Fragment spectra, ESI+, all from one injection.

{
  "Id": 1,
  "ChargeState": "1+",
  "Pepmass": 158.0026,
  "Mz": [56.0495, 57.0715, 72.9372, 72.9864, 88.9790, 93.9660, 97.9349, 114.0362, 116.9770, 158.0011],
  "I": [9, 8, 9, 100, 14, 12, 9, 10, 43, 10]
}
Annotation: Reads as inorganic or metal-containing ion. Retention time: 2.5 min.

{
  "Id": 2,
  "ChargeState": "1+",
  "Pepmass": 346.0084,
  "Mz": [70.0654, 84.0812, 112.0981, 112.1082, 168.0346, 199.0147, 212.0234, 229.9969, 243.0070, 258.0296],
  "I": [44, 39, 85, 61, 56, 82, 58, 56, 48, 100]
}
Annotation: Fragments with one fitting formula: 84.0812 C5H10N+, 70.0654 C4H8N+. Commonly read as 84.0812 (lysine or pipecolate immonium), 70.0654 (proline immonium), though other structures fit. Formula: undetermined. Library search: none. Retention time: 2.9 min.

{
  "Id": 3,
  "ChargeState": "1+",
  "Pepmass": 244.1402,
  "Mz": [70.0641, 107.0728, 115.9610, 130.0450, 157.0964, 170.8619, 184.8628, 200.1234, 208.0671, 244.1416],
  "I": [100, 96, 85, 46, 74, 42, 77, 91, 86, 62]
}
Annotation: Fragments with one fitting formula: 70.0641 C4H8N+. Commonly read as 70.0641 (proline immonium), though other structures fit. Formula: undetermined. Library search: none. Retention time: 2.9 min.

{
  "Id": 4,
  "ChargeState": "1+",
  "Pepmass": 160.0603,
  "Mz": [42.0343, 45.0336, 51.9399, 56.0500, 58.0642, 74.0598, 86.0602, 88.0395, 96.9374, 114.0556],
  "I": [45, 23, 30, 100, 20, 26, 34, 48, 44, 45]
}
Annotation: Ion C6H10NO4+, likely [M+H]+ of C6H9NO4; structure open. Retention time: 3.0 min.
Fragment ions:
42.0343 C2H4N+
45.0336 C2H5O+
56.0500 C3H6N+
58.0642 C3H8N+
74.0598 C3H8NO+ (loss of C3H2O3)
86.0602 C4H8NO+ (loss of C2H2O3)
88.0395 C3H6NO2+ (loss of C3H4O2)
Structure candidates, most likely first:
2-(2-oxomorpholin-4-yl)acetic acid, O=C(O)CN1CCOC(=O)C1 as [M+H]+: 31%
N-(2-hydroxyethyl)iminodiacetic acid, O=C(O)CN(CCO)CC(=O)O as [M+H-H2O]+: 23%
4-(2-hydroxyethyl)morpholine-2,5-dione, O=C1CN(CCO)C(=O)CO1 as [M+H]+: 7%
none of these: 39%

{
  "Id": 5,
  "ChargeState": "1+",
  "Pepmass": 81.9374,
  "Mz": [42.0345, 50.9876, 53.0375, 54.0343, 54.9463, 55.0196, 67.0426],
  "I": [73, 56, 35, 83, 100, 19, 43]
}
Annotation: Formula: undetermined. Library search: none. Retention time: 3.0 min.

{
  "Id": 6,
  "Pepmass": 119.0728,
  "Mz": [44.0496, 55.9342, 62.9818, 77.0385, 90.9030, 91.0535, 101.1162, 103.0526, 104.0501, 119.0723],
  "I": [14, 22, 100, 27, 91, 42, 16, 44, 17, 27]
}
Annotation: Fragments with one fitting formula: 91.0535 C7H7+, 77.0385 C6H5+. Commonly read as 91.0535 (benzyl or tropylium), though other structures fit. Formula: undetermined. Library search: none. Retention time: 3.2 min.

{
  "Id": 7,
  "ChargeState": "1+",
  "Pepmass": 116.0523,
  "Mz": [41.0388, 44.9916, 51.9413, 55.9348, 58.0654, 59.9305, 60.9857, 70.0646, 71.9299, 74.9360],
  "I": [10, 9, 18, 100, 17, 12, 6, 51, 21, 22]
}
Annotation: Best ion formula, uncertain: C5H10NS+. Possibly formed in the source. Much of the strong signal is not assigned to this ion. Retention time: 3.2 min.

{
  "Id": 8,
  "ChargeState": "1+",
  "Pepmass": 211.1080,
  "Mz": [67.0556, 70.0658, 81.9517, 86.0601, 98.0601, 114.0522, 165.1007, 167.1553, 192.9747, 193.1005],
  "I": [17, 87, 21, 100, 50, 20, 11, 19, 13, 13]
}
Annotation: Best ion formula, uncertain: C10H15N2O3+. This spectrum alone may not be enough to confirm it. Retention time: 3.3 min.
Fragment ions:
70.0658 C4H8N+
86.0601 C4H8NO+
98.0601 C5H8NO+
165.1007 C9H13N2O+ (loss of CH2O2)
Structure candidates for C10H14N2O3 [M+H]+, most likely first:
Cyclic-Pro-hyp, O=C1C2CC(O)CN2C(=O)C2CCCN12: 17%
Pelopurin A, O=C1C2CCCN2C(=O)C2(O)CCCN12: 4%
none of these: 79%

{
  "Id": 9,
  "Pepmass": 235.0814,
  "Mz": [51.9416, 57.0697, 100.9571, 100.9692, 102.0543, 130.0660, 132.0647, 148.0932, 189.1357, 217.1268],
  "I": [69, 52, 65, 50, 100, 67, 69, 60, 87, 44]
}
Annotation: Fragments with one fitting formula: 102.0543 C4H8NO2+, 57.0697 C4H9+. Formula: undetermined. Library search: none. Retention time: 3.5 min.

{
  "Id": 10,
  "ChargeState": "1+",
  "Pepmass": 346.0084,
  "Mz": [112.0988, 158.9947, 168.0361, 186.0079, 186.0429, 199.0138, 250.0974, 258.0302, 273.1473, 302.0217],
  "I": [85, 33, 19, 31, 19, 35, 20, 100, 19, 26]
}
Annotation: Ranked ion formulas (unconfirmed): C12H13ClN3O3S2+ (82% of fragment height). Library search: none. Retention time: 3.6 min.

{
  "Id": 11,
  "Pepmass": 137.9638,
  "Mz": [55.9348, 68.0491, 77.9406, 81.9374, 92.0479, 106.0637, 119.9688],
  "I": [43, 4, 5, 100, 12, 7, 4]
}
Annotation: Reads as inorganic or metal-containing ion. Retention time: 3.6 min.

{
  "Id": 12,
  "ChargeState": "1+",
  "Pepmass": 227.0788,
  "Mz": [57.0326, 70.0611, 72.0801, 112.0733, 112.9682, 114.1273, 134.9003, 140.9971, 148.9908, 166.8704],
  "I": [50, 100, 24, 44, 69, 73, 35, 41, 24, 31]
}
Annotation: The ion is C11H12N2NaO2+. A better scan would help confirm this. Much of the strong signal is not assigned to this ion. Retention time: 3.9 min.

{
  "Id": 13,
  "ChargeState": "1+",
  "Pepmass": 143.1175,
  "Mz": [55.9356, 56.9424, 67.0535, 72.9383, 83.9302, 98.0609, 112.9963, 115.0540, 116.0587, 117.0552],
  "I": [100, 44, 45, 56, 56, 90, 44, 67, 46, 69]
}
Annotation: Best ion formula, uncertain: C7H15N2O+. Retention time: 4.0 min.

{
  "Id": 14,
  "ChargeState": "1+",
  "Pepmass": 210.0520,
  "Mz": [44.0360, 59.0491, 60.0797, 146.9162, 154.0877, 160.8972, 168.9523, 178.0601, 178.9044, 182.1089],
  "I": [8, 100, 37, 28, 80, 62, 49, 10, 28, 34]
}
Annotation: Fragments with one fitting formula: 60.0797 C3H10N+, 59.0491 C3H7O+. Formula: undetermined. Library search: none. Retention time: 4.1 min.

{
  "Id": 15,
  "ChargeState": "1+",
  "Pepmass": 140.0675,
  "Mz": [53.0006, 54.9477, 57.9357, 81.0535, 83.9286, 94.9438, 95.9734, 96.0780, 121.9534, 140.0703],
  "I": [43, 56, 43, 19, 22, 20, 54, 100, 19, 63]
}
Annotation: Reads as inorganic or metal-containing ion. A better scan would help confirm this. Retention time: 4.1 min.

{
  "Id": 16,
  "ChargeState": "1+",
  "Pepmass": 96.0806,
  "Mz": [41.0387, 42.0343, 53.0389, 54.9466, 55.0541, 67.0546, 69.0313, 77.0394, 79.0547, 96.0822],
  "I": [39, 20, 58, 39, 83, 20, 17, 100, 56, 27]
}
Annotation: The ion is C6H10N+. Retention time: 4.4 min.
Fragment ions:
41.0387 C3H5+ (loss of C3H5N)
42.0343 C2H4N+ (loss of C4H6)
53.0389 C4H5+ (loss of C2H5N)
55.0541 C4H7+ (loss of C2H3N)
67.0546 C5H7+ (loss of CH3N)
79.0547 C6H7+ (loss of NH3)

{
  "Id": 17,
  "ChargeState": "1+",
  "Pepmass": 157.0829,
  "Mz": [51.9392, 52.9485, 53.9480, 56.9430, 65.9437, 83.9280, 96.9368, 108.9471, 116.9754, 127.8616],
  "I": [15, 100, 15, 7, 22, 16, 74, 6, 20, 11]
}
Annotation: Reads as inorganic or metal-containing ion. Retention time: 4.7 min.

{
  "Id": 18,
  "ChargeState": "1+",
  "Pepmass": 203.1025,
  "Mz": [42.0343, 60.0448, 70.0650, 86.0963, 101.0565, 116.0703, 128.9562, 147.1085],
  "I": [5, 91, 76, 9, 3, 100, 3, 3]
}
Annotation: Likely Ser-Pro, NC(CO)C(=O)N1CCCC1C(=O)O or a close isomer (C8H14N2O4, [M+H]+). Retention time: 4.8 min.
Fragment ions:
42.0343 C2H4N+
60.0448 C2H6NO+
70.0650 C4H8N+
86.0963 C5H12N+
116.0703 C5H10NO2+ (loss of C3H5NO2)
Structure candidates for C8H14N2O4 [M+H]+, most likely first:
Ser-Pro, NC(CO)C(=O)N1CCCC1C(=O)O: 71%
none of these: 29%

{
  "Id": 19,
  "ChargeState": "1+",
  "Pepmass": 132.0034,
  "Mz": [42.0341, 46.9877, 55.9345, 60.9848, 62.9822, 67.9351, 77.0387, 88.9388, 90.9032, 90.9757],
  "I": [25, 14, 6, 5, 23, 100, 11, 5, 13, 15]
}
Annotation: Reads as inorganic or metal-containing ion. Retention time: 5.0 min.

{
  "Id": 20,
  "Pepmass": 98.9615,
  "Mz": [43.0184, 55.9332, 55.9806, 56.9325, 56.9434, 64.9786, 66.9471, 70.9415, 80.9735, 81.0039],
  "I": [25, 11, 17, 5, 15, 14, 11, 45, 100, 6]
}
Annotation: Reads as inorganic or metal-containing ion. Retention time: 5.0 min.

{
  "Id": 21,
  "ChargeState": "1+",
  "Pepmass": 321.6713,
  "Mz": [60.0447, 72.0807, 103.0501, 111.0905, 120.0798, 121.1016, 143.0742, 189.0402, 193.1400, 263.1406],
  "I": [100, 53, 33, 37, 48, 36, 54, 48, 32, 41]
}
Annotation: Fragments with one fitting formula: 121.1016 C9H13+, 120.0798 C8H10N+, 111.0905 C6H11N2+, 72.0807 C4H10N+, 60.0447 C2H6NO+. Commonly read as 120.0798 (phenylalanine immonium), though other structures fit. Formula: undetermined. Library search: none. Retention time: 5.4 min.

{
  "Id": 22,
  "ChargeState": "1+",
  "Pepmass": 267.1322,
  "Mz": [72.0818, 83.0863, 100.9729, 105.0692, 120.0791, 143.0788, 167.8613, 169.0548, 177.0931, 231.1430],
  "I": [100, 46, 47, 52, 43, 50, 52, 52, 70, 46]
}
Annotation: Best ion formula, uncertain: C11H20N2NaO4+. This ion alone may not settle the call. Retention time: 5.5 min.

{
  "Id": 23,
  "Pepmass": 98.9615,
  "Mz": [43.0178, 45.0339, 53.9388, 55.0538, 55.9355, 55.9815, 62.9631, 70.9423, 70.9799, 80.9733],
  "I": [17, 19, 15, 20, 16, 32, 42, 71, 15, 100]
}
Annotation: Reads as inorganic or metal-containing ion. Retention time: 5.6 min.

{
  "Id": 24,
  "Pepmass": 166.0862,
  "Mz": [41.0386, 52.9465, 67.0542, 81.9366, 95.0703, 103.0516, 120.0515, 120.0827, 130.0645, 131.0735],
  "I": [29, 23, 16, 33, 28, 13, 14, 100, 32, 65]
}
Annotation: Ion C9H12NO2+, likely [M+H]+ of C9H11NO2; structure open. Retention time: 5.7 min.

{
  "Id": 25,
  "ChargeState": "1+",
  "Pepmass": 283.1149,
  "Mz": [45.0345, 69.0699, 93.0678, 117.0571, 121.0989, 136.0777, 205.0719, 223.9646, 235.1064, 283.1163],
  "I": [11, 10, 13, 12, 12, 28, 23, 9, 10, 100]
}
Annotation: Fragments with one fitting formula: 69.0699 C5H9+. Formula: undetermined. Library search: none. Retention time: 5.8 min.

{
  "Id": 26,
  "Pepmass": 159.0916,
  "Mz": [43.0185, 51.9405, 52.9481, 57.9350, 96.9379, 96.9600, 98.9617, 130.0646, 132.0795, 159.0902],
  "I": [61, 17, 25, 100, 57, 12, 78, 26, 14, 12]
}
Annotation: Best ion formula, uncertain: C10H11N2+. This spectrum alone may not be enough to confirm it. Much of the strong signal is not assigned to this ion. Retention time: 5.9 min.

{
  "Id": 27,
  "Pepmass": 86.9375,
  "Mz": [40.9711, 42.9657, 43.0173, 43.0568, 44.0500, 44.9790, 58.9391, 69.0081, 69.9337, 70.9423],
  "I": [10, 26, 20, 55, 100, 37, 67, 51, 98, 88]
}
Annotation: Formula: undetermined. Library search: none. Retention time: 6.1 min.

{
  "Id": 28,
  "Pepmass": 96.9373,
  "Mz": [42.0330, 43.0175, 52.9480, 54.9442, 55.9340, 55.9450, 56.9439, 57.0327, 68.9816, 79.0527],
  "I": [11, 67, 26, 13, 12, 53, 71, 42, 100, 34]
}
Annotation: Neutral losses: CO2 to 52.9480. Formula: undetermined. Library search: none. Retention time: 6.1 min.

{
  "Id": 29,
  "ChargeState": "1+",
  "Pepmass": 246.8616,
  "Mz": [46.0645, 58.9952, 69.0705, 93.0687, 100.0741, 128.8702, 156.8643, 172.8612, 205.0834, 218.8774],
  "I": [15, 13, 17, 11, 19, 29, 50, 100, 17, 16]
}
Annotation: Reads as inorganic or metal-containing ion. Retention time: 6.3 min.

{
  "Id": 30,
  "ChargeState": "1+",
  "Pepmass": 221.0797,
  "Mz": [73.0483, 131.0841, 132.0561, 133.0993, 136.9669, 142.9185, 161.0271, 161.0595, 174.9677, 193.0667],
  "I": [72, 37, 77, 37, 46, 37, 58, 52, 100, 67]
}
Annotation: Formula: undetermined. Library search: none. Retention time: 6.4 min.

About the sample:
Sample origin: Homo sapiens
MS platform: 6545 Q-TOF LC/MS
Method: reversed-phase LC
Dose: 5 uL injection
Data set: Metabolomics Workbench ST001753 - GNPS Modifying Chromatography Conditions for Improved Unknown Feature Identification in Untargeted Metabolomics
Keywords: GNPS
